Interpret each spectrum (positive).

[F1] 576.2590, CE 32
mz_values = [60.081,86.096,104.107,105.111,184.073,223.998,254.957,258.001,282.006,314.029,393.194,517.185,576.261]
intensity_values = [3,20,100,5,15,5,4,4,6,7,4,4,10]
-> Low-mass fragments fit 104.107 C5H14NO+, 86.096 C5H12N+. Possible markers: 104.107 (choline). It comes off at 928 s.

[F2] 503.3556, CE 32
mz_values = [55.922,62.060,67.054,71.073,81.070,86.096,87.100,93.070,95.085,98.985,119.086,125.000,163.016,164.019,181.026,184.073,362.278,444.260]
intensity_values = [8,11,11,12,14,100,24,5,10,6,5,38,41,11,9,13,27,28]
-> Low-mass fragments fit 119.086 C9H11+, 95.085 C7H11+, 93.070 C7H9+, 86.096 C5H12N+, 81.070 C6H9+, 67.054 C5H7+, 62.060 C2H8NO+. The spectrum may be mixed. It comes off at 928 s.

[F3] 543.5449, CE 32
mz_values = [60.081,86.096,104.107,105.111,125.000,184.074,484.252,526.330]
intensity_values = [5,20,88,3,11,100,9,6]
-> Low-mass fragments fit 104.107 C5H14NO+, 86.096 C5H12N+. Possible markers: 104.107 (choline). The spectrum may be mixed. It comes off at 928 s.

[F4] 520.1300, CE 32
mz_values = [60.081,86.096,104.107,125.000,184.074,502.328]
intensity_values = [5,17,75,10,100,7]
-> Low-mass fragments fit 104.107 C5H14NO+, 86.096 C5H12N+. Possible markers: 104.107 (choline). The spectrum may be mixed. It comes off at 928 s.

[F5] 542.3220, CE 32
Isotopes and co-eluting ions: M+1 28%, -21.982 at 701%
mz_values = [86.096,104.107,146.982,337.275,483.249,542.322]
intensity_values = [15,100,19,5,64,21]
label = ["C5H12N+","C5H14NO+","C2H5NaO4P+","C21H37O3+","C23H41NaO7P+ loss of C3H9N","precursor"]
-> Ion C26H50NNaO7P+, likely [M+Na]+ of C26H50NO7P; structure open. Likely class: Glycerophospholipids. It comes off at 928 s.

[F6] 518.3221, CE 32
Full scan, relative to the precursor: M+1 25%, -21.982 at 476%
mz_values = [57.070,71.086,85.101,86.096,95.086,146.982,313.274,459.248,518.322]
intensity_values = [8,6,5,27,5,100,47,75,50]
label = ["C4H9+","C5H11+","C6H13+","C5H12N+","C7H11+","C2H5NaO4P+","C19H37O3+","C21H41NaO7P+ loss of C3H9N","precursor"]
-> Probably LPC 16:0, C24H50NO7P, as [M+Na]+. It comes off at 929 s.

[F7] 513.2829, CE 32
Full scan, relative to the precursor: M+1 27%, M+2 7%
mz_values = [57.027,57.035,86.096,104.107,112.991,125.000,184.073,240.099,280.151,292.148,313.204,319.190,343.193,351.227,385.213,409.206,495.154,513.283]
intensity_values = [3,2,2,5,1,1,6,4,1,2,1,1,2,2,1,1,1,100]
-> Low-mass fragments fit 104.107 C5H14NO+, 86.096 C5H12N+. Possible markers: 104.107 (choline). It comes off at 930 s.

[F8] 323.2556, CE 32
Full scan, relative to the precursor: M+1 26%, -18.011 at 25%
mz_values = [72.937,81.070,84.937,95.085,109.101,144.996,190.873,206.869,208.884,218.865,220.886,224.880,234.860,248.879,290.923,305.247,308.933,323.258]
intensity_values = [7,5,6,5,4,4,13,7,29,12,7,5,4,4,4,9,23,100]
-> Low-mass fragments fit 109.101 C8H13+, 95.085 C7H11+, 81.070 C6H9+. It comes off at 934 s.

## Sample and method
Species: Homo sapiens
Instrument: Thermo Q Exactive HF-X Orbitrap
Study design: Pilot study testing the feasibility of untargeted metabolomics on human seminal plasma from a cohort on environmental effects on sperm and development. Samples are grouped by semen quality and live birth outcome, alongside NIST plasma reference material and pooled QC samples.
Material: NIST SRM 1950 blood plasma
Run type: standard
Sample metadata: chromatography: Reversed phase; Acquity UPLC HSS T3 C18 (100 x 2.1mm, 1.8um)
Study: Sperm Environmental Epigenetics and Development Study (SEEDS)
